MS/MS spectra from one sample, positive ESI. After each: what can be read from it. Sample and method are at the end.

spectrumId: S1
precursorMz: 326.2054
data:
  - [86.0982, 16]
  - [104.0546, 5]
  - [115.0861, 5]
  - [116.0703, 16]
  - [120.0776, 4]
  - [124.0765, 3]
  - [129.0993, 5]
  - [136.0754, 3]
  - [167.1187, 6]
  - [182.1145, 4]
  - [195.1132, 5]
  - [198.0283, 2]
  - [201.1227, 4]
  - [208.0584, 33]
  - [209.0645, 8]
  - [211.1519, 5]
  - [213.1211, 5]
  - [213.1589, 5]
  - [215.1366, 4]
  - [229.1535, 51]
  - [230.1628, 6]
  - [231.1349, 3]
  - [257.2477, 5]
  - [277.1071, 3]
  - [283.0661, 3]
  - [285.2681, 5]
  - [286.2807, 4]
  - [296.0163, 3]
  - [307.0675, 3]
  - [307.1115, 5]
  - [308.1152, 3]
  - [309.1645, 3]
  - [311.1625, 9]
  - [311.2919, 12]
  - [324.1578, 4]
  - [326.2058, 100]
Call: Ion C16H28N3O4+, likely [M+H]+ of C16H27N3O4; structure open. Eluted at 151 s.

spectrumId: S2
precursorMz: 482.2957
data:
  - [86.0974, 10]
  - [116.0705, 4, "C5H10NO2+"]
  - [120.0799, 10, "C8H10N+"]
  - [127.0849, 5]
  - [136.0744, 6, "C8H10NO+"]
  - [139.0875, 10]
  - [147.0752, 5, "C5H11N2O3+"]
  - [155.0811, 18, "C7H11N2O2+"]
  - [168.1370, 5, "C10H18NO+"]
  - [171.1097, 4]
  - [173.0897, 5]
  - [178.0993, 4, "C11H14O2+•"]
  - [183.1474, 12]
  - [186.1222, 4, "C8H16N3O2+"]
  - [195.1508, 7]
  - [199.1788, 7, "C11H23N2O+"]
  - [201.1221, 5, "C9H17N2O3+"]
  - [211.1417, 6]
  - [231.0914, 5, "C16H11N2+"]
  - [235.0987, 4, "C16H13NO+•"]
  - [240.1692, 5, "C12H22N3O2+"]
  - [244.1380, 4, "C9H18N5O3+"]
  - [261.1487, 5, "C16H21O3+"]
  - [269.0584, 5]
  - [279.1385, 4]
  - [325.9930, 4]
  - [339.2346, 10]
  - [361.1126, 4]
  - [366.1636, 5, "C17H24N3O6+"]
  - [367.2319, 7, "C18H31N4O4+"]
  - [408.2087, 5, "C20H30N3O6+ loss of C3H10N2"]
  - [479.2518, 4]
  - [480.2570, 6]
  - [480.2911, 8]
  - [480.7032, 6]
  - [482.2969, 100, "C23H40N5O6+ precursor"]
Call: Ion C23H40N5O6+, likely [M+H]+ of C23H39N5O6; structure open. Class: Polypeptides. This scan alone may not settle the call. Confidence 0.92. Eluted at 151 s.

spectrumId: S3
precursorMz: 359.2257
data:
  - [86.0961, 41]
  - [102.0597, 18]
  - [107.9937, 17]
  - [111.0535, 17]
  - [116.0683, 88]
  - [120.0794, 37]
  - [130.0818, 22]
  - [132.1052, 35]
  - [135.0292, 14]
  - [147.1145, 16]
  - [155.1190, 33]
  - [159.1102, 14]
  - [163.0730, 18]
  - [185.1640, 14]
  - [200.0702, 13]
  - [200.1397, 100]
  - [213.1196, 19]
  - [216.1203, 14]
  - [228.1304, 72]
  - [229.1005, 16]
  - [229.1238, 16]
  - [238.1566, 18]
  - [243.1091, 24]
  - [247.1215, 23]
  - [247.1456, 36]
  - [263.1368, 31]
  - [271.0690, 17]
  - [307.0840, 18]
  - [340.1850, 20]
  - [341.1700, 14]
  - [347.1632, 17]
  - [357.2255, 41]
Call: Ion formula C16H31N4O5+; adduct and structure open. This scan alone may not settle the call. Eluted at 150 s.

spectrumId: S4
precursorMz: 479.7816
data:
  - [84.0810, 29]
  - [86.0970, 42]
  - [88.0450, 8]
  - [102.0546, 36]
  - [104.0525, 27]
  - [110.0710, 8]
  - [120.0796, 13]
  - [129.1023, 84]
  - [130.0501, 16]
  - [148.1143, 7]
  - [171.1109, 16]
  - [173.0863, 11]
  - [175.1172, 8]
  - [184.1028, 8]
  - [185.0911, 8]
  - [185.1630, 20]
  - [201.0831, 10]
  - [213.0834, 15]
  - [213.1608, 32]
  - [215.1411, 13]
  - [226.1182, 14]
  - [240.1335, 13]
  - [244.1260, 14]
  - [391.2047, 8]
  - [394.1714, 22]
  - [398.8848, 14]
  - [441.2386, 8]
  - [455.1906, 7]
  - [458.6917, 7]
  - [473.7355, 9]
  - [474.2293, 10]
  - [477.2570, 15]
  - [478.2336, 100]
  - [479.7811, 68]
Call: Fragments with one fitting formula: 130.0501 C5H8NO3+, 129.1023 C6H13N2O+, 102.0546 C4H8NO2+, 86.0970 C5H12N+, 84.0810 C5H10N+. Eluted at 160 s.

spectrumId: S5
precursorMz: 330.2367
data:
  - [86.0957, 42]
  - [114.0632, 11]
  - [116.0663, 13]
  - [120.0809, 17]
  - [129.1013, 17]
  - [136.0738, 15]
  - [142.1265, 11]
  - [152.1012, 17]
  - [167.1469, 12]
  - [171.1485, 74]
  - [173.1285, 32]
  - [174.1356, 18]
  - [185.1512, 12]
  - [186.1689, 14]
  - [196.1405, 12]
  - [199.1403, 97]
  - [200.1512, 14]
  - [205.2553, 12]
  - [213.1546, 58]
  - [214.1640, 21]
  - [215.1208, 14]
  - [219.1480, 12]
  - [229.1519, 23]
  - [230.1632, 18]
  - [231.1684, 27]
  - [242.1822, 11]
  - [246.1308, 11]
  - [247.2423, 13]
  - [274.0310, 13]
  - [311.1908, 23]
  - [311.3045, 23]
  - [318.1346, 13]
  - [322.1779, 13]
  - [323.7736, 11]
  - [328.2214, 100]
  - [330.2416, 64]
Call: Fragments with one fitting formula: 120.0809 C8H10N+, 86.0957 C5H12N+. Eluted at 152 s.

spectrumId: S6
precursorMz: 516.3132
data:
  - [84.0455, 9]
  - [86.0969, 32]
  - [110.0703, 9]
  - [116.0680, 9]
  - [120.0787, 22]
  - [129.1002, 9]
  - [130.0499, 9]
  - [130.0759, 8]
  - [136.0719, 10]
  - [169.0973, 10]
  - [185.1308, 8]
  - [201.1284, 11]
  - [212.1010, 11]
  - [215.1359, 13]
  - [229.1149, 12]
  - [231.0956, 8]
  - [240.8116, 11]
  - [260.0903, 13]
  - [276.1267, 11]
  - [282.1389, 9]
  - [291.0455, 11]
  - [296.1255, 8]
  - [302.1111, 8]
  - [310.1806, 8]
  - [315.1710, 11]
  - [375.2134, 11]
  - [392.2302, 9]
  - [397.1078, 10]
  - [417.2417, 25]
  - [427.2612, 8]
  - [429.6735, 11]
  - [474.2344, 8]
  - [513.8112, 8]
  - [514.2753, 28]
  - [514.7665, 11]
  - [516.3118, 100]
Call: Fragments with one fitting formula: 130.0499 C5H8NO3+, 110.0703 C5H8N3+, 86.0969 C5H12N+. Eluted at 159 s.

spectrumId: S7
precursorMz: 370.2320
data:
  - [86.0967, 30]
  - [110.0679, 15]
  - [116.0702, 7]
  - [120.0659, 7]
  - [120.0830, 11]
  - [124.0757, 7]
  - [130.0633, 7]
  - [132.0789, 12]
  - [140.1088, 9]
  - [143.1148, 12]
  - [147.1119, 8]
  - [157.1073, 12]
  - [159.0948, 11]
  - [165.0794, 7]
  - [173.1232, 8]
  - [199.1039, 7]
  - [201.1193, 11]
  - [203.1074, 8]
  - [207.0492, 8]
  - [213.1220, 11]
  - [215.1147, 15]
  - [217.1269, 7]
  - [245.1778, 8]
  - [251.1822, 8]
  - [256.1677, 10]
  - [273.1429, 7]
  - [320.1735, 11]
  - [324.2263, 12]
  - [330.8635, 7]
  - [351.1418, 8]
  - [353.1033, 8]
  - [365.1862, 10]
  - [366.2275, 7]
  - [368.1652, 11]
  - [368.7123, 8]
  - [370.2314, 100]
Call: Best ion formula, uncertain: C18H32N3O5+. This scan alone may not settle the call. Eluted at 148 s.

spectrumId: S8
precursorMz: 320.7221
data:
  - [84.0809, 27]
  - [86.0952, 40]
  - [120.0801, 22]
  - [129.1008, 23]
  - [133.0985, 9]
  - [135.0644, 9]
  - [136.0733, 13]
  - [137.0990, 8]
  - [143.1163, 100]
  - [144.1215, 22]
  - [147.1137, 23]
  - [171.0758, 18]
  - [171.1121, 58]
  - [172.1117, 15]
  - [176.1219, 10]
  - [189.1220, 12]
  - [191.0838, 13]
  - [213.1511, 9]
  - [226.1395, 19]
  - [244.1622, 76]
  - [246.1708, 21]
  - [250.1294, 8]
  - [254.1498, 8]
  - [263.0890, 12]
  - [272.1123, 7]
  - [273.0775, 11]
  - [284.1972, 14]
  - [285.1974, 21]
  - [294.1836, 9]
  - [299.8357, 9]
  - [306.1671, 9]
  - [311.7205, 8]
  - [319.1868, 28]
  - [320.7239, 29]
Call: Fragments with one fitting formula: 120.0801 C8H10N+, 86.0952 C5H12N+, 84.0809 C5H10N+. Eluted at 148 s.

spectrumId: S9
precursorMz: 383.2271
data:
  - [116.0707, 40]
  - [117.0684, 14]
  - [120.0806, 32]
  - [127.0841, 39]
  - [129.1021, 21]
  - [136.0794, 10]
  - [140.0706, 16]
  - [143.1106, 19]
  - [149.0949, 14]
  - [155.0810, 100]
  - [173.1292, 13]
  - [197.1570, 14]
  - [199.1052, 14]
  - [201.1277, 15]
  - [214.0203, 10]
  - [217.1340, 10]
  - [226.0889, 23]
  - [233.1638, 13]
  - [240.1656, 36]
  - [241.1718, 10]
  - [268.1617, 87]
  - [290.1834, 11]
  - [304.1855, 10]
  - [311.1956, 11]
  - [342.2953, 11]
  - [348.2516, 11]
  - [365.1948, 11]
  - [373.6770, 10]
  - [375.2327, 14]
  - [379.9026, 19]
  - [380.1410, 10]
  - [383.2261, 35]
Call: Best ion formula, uncertain: C18H31N4O5+. Eluted at 157 s.

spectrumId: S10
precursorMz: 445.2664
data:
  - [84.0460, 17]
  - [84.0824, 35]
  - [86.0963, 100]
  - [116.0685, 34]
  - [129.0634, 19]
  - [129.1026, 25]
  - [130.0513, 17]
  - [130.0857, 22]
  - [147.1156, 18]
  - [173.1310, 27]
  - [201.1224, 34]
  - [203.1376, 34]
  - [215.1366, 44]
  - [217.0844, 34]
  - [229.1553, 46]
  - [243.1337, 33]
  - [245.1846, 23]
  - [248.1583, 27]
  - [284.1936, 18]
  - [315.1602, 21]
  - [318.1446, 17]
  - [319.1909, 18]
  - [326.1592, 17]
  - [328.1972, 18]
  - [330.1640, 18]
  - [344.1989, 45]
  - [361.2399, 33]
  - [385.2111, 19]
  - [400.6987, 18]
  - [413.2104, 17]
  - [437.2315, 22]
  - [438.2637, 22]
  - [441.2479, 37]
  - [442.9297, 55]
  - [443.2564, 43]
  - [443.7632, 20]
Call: Fragments with one fitting formula: 129.1026 C6H13N2O+, 86.0963 C5H12N+. Eluted at 157 s.

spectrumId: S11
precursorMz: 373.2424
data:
  - [86.0965, 100, "C5H12N+"]
  - [110.0702, 20, "C5H8N3+"]
  - [116.0725, 36]
  - [120.0782, 15]
  - [126.0539, 19, "C6H8NO2+"]
  - [129.0678, 17]
  - [129.1016, 22, "C6H13N2O+"]
  - [131.1164, 21, "C6H15N2O+"]
  - [132.0984, 36]
  - [138.0949, 11]
  - [157.1270, 17]
  - [170.0902, 14]
  - [171.0932, 11]
  - [181.0935, 20]
  - [192.0975, 12, "C6H14N3O4+"]
  - [197.0816, 11, "C11H9N4+"]
  - [197.1263, 26, "C10H17N2O2+"]
  - [214.0910, 11]
  - [214.1545, 12, "C10H20N3O2+"]
  - [223.1444, 12, "C12H19N2O2+"]
  - [227.1346, 12, "C6H19N4O5+"]
  - [242.1507, 49]
  - [243.1320, 13, "C11H19N2O4+"]
  - [250.0750, 11]
  - [261.1546, 28, "C10H21N4O4+"]
  - [277.1183, 12]
  - [281.0357, 13]
  - [288.2021, 17]
  - [298.1380, 11]
  - [349.1813, 11]
  - [355.2289, 22]
  - [358.2525, 16]
  - [371.1705, 24]
  - [371.2315, 11]
  - [371.6616, 11]
  - [373.2409, 47, "C17H33N4O5+ precursor"]
Call: Best ion formula, uncertain: C17H33N4O5+. This scan alone may not settle the call. Confidence 0.79. Eluted at 159 s.

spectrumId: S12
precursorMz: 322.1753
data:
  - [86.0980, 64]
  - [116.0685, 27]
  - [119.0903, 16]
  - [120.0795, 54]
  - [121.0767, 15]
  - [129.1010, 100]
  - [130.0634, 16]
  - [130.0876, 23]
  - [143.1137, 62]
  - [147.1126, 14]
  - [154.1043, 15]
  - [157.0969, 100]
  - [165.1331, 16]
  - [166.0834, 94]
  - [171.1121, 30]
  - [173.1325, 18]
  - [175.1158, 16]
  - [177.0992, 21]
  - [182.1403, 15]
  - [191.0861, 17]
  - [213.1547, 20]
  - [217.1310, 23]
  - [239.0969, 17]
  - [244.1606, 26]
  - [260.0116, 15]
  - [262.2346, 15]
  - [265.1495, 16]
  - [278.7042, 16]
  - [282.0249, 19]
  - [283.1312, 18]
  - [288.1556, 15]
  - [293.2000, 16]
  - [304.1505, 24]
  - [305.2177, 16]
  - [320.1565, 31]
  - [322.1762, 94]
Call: Best ion formula, uncertain: C16H24N3O4+. This scan alone may not settle the call. Eluted at 150 s.

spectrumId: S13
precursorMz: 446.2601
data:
  - [84.0830, 25]
  - [86.0969, 100, "C5H12N+"]
  - [99.0509, 19]
  - [102.0551, 41, "C4H8NO2+"]
  - [105.0524, 21]
  - [116.0713, 44, "C5H10NO2+"]
  - [120.0804, 40, "C8H10N+"]
  - [129.1047, 34]
  - [132.0974, 19]
  - [143.1176, 29, "C7H15N2O+"]
  - [169.0963, 41, "C8H13N2O2+"]
  - [173.0873, 28]
  - [187.1030, 61]
  - [199.1440, 25]
  - [201.1189, 22, "C7H18N2NaO3+"]
  - [203.0564, 30]
  - [214.1278, 42]
  - [217.0801, 37]
  - [228.1292, 35]
  - [251.1210, 25]
  - [258.1280, 22]
  - [276.1322, 22]
  - [277.1618, 48]
  - [312.1951, 30, "C20H26NO2+"]
  - [313.1902, 29, "C19H25N2O2+"]
  - [332.1604, 31]
  - [342.8224, 20]
  - [358.2059, 49]
  - [374.7099, 24]
  - [411.1910, 20]
  - [417.1520, 22]
  - [425.9790, 20]
  - [443.1132, 19]
  - [443.7483, 22]
  - [444.2747, 63]
  - [444.7477, 31]
Call: Best ion formula, uncertain: C22H37N3NaO5+. Another ion of the same compound would help confirm this. Confidence 0.81. Eluted at 159 s.

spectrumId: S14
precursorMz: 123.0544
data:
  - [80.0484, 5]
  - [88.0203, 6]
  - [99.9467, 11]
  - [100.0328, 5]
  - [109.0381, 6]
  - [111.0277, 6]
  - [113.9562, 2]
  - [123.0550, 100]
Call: Best ion formula, uncertain: C6H7N2O+. This scan alone may not settle the call. Eluted at 151 s.

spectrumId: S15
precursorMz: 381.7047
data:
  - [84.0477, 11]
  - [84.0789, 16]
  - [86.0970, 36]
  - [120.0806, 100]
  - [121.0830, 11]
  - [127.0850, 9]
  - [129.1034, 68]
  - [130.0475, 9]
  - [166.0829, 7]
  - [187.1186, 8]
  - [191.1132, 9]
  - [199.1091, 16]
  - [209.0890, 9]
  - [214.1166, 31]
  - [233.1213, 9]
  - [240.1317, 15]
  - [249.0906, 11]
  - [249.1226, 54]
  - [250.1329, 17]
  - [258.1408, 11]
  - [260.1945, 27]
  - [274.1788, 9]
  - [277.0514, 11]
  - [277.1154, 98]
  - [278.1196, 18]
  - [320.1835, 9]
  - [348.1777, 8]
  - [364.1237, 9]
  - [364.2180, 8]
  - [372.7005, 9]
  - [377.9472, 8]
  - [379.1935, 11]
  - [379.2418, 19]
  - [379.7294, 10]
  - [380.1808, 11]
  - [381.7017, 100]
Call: Fragments with one fitting formula: 120.0806 C8H10N+, 86.0970 C5H12N+. Eluted at 150 s.

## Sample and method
Source: Mus musculus
Instrument: maXis
Study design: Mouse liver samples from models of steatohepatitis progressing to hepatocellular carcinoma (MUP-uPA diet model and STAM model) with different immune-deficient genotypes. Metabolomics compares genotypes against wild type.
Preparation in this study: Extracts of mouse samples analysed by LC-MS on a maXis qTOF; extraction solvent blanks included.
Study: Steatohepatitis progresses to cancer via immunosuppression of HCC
Keywords: HCC, NAFLD, NASH
MassIVE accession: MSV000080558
